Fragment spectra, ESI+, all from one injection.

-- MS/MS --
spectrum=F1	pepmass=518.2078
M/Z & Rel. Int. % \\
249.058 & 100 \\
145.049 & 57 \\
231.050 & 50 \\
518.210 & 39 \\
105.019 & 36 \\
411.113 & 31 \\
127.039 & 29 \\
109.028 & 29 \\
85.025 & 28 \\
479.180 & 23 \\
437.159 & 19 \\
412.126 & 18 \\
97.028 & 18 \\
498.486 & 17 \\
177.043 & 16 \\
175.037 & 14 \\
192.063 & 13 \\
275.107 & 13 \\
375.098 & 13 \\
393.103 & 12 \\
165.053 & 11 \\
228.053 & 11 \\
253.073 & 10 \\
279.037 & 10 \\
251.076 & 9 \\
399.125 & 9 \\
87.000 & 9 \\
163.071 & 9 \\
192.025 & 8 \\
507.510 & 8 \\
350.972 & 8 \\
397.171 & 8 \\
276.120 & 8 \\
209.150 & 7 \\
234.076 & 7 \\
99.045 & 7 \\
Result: Ion formula probably C19H36NO15+. Confidence 0.84. Retention 1.4 min.
Assigned peaks: 97.028 C5H5O2+ | 105.019 C3H5O4+ | 109.028 C6H5O2+ | 127.039 C6H7O3+ | 145.049 C6H9O4+ | 231.050 C9H11O7+ | 234.076 C12H12NO4+ | 251.076 C9H15O8+ | 253.073 C15H11NO3+• | 397.171 C16H29O11+ | 518.210 C19H36NO15+ precursor
Possible structures for C19H32O15 [M+NH4]+ (probability): COC1OC(CO)C(OC2OC(CO)C(OC3CC(O)C(O)C(C=O)O3)C(O)C2O)C(O)C1O (0.04) | COC1C(OC2C(O)C(O)OC(CO)C2O)OC2COC1C2OC1OC(CO)C(O)C(O)C1O (0.04) | COC1OC(COC2OC(COC3OC4COC(C4O)C3O)C(O)C(O)C2O)C(O)C(O)C1O (0.03) | not listed (0.89)

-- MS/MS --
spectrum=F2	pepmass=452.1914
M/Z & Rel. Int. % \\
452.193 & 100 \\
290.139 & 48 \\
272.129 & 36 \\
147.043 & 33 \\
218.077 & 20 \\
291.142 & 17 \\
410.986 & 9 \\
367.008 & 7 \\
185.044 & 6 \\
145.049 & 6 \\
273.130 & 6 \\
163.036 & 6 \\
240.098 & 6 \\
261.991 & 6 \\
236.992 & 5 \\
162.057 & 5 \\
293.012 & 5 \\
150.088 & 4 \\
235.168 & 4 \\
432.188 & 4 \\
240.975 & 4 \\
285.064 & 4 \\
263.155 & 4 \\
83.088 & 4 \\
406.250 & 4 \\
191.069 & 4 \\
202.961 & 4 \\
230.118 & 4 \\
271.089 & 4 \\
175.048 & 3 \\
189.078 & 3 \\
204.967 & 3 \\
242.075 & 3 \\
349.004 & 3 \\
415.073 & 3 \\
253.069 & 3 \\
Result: Ion C22H30NO9+, likely [M+H]+ of C22H29NO9; structure open. Retention 1.5 min.

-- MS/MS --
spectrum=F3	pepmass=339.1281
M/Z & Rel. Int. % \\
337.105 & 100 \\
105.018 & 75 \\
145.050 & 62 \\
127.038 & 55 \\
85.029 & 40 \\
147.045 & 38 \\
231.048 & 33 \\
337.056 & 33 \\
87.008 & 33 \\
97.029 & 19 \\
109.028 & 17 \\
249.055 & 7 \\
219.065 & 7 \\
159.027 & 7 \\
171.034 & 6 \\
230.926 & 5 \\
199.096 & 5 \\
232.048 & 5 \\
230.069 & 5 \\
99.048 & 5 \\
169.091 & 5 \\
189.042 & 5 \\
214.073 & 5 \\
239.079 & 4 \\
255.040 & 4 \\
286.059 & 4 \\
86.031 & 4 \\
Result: Ion formula probably C13H23O10+. This scan alone may not settle the call. Confidence 0.81. Retention 1.4 min.
Assigned peaks: 85.029 C4H5O2+ | 87.008 C3H3O3+ | 97.029 C5H5O2+ | 105.018 C3H5O4+ | 109.028 C6H5O2+ | 127.038 C6H7O3+ | 147.045 C9H7O2+ | 199.096 C10H15O4+ | 219.065 C12H11O4+

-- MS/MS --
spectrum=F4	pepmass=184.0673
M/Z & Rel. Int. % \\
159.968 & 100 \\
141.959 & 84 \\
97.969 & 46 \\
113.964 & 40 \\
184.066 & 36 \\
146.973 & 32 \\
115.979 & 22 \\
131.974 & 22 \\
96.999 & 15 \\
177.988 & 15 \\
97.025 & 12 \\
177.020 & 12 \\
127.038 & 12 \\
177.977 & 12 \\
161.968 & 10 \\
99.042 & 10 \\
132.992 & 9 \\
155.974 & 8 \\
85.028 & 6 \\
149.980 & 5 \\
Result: Small ions: 85.028 C4H5O2+. Retention 1.5 min.

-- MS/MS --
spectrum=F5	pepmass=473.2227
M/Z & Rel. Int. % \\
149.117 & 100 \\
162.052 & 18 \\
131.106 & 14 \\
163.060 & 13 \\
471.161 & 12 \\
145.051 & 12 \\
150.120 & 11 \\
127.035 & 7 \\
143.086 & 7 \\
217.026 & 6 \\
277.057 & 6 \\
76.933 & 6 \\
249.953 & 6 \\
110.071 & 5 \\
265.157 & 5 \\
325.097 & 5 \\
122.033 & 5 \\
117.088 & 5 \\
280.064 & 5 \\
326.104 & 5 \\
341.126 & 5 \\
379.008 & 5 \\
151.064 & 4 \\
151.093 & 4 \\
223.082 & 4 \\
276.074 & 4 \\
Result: Ion formula probably C19H37O13+. Confidence 0.63. Retention 1.5 min.
Assigned peaks: 131.106 C7H15O2+ | 143.086 C11H11+ | 149.117 C7H17O3+ | 163.060 C6H11O5+ | 223.082 C8H15O7+

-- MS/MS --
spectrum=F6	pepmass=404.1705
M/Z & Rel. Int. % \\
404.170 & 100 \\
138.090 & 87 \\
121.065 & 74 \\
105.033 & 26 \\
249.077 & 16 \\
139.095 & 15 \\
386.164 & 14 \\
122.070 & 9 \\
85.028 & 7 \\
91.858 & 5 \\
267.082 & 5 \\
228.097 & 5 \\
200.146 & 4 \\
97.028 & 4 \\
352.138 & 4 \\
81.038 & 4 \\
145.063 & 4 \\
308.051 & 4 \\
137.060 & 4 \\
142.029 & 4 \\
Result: Small ions: 121.065 C8H9O+, 85.028 C4H5O2+. Retention 2.1 min.

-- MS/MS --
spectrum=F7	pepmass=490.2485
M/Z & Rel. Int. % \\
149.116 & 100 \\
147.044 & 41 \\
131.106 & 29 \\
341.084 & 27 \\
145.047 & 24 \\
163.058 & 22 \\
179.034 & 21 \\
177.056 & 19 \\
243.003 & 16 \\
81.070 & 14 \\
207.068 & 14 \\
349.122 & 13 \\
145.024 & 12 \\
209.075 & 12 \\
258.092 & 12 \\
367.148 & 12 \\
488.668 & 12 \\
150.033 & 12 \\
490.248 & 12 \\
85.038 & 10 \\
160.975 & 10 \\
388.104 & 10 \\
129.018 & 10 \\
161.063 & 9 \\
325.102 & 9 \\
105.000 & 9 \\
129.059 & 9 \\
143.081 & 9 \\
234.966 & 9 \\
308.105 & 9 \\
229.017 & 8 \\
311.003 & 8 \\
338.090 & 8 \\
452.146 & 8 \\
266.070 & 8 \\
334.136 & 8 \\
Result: Small ions: 129.018 C5H5O4+, 81.070 C6H9+. Retention 1.5 min.

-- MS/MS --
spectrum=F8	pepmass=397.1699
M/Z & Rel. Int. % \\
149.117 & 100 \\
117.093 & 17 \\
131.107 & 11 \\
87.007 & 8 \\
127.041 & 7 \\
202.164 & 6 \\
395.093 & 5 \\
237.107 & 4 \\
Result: Small ions: 149.117 C7H17O3+, 131.107 C7H15O2+. Retention 1.8 min.

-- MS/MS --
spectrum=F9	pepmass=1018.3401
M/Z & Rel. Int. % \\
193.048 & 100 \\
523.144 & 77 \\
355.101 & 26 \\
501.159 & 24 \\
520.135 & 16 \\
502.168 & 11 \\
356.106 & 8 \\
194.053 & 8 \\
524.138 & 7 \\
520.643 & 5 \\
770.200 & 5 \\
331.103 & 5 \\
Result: [2M+NH4]+ of C22H28O13; a weak lead is COc1cc2ccc(=O)oc2cc1OC1OC(COC2OC(C)C(O)C(O)C2O)C(O)C(O)C1O or something close to it. Another ion of the same compound would help confirm this. Confidence 0.53. Retention 1.7 min.
Assigned peaks: 193.048 C10H9O4+ | 331.103 C14H19O9+ | 355.101 C16H19O9+ | 501.159 C22H29O13+ | 502.168 C22H30O13+•

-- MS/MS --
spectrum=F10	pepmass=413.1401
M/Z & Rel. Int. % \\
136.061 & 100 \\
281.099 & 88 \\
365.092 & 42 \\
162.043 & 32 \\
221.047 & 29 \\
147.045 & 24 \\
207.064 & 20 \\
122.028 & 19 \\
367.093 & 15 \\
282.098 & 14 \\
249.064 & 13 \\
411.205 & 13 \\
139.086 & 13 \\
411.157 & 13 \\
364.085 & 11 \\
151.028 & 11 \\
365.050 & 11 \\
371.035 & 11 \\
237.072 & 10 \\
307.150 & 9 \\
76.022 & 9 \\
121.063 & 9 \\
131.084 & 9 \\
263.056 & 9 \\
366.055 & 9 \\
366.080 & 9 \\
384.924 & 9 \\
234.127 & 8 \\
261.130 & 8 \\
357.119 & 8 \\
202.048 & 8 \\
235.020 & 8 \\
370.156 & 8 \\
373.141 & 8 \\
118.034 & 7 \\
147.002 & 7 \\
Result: [M+H]+ of C15H20N6O8; best candidate, uncertain: N6-Threonylcarbamoyladenosine, CC(O)C(NC(=O)Nc1ncnc2c1ncn2C1OC(CO)C(O)C1O)C(=O)O. Class: Purine nucleosides. This scan alone may not settle the call. Confidence 0.69. Retention 1.5 min.
Assigned peaks: 136.061 C5H6N5+ | 139.086 C7H11N2O+ | 147.045 C9H7O2+ | 162.043 C8H6N2O2+• | 207.064 C9H9N3O3+• | 249.064 C13H7N5O+• | 261.130 C8H17N6O4+ | 281.099 C10H13N6O4+ | 282.098 C14H12N5O2+ | 307.150 C13H19N6O3+
Possible structures for C15H20N6O8 [M+H]+ (probability): N6-Threonylcarbamoyladenosine, CC(O)C(NC(=O)Nc1ncnc2c1ncn2C1OC(CO)C(O)C1O)C(=O)O (0.69) | CC(O)C(N)C(=O)OC(=O)Nc1ncnc2c1ncn2C1OC(CO)C(O)C1O (0.03) | not listed (0.28)

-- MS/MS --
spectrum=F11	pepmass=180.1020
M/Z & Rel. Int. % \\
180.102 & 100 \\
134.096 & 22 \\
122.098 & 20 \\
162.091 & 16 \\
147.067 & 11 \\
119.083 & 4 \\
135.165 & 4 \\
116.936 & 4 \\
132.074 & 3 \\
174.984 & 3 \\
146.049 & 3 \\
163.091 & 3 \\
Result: Mass differences fit H2O to 162.091, CH2O2 to 134.096. Small ions: 134.096 C9H12N+. Retention 1.7 min.

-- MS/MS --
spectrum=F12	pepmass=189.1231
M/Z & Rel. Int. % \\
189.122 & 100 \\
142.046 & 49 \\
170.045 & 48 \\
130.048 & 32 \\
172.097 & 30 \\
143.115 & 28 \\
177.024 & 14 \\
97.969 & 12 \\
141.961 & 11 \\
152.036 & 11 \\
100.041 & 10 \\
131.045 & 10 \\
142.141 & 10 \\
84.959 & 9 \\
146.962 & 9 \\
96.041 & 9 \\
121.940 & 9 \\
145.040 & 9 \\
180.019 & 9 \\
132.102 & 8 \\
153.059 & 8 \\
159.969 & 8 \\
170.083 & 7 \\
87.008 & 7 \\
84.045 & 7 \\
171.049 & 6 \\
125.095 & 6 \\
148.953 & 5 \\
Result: Ion C8H17N2O3+, likely [M+H]+ of C8H16N2O3; structure open. Retention 0.5 min.

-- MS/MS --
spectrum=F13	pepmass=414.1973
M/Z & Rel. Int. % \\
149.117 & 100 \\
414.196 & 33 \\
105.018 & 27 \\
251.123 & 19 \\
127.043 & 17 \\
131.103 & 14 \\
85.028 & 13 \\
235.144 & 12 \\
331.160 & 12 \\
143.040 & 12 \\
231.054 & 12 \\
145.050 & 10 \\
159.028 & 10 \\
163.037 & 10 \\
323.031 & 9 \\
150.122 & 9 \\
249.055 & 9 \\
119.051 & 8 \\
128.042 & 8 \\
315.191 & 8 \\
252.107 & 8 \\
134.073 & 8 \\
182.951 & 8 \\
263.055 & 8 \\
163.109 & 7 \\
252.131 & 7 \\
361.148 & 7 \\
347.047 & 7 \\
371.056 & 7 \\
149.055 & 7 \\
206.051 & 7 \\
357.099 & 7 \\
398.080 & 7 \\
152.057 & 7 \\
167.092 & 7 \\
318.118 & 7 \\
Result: Ion formula probably C16H32NO11+. Another ion of the same compound would help confirm this. Confidence 0.64. Retention 1.9 min.
Assigned peaks: 85.028 C4H5O2+ | 105.018 C3H5O4+ | 145.050 C6H9O4+ | 149.117 C7H17O3+ | 159.028 C6H7O5+ | 252.107 C9H18NO7+ | 318.118 C13H20NO8+ loss of C3H12O3 | 361.148 C16H25O9+ loss of 2 H2O + NH3 | 414.196 C16H32NO11+ precursor

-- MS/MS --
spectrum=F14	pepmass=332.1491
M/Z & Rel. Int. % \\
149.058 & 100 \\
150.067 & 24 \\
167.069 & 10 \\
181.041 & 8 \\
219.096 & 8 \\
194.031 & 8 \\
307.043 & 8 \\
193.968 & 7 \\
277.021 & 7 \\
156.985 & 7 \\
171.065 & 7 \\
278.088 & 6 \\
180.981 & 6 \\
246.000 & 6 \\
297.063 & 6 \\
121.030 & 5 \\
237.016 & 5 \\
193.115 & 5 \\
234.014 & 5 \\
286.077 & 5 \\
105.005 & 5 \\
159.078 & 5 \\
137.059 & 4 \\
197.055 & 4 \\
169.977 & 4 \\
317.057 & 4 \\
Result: Ion formula probably C18H22NO5+. Much of the strong signal is not assigned to this ion. Retention 1.2 min.

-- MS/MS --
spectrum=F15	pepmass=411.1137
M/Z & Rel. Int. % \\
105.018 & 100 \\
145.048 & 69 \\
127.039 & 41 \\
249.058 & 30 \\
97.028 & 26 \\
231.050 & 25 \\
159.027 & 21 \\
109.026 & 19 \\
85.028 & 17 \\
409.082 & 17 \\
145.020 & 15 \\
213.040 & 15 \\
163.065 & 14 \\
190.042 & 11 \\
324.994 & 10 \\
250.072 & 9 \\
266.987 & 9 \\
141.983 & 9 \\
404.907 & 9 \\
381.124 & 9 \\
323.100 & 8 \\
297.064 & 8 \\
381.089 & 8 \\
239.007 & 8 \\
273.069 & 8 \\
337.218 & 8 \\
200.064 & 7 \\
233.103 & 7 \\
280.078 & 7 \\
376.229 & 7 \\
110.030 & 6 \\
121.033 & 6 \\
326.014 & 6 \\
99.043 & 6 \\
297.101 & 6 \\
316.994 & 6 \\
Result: Mass differences fit C6H12O6 to 231.050. Small ions: 105.018 C3H5O4+, 85.028 C4H5O2+. Retention 1.4 min.

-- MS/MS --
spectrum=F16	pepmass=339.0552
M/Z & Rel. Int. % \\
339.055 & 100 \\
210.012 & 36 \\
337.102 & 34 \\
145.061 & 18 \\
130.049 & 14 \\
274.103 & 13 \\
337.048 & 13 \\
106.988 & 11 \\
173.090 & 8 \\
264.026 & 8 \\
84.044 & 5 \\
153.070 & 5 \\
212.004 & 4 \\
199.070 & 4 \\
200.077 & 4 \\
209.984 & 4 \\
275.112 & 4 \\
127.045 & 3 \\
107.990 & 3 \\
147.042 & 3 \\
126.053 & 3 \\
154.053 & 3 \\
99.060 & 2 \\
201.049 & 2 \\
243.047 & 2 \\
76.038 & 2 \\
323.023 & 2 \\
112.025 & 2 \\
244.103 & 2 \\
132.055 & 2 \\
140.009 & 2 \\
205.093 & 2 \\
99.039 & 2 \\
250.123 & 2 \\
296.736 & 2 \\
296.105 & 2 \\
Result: Mass differences fit C5H7NO3 to 210.012. Small ions: 145.061 C5H9N2O3+, 130.049 C5H8NO3+, 84.044 C4H6NO+. Retention 1.3 min.

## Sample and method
Species: Citrus sinensis
Mass spectrometer: maXis 4G
Preparation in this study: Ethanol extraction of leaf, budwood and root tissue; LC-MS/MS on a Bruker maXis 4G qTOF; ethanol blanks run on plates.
This injection: material: Roots; strain: Ruby Red scion; setting: orchard grove; extract: ethanol; disease rating: 1; genotype: rootstock 897 (Cleo x Flying Dragon Trifoliate)
Data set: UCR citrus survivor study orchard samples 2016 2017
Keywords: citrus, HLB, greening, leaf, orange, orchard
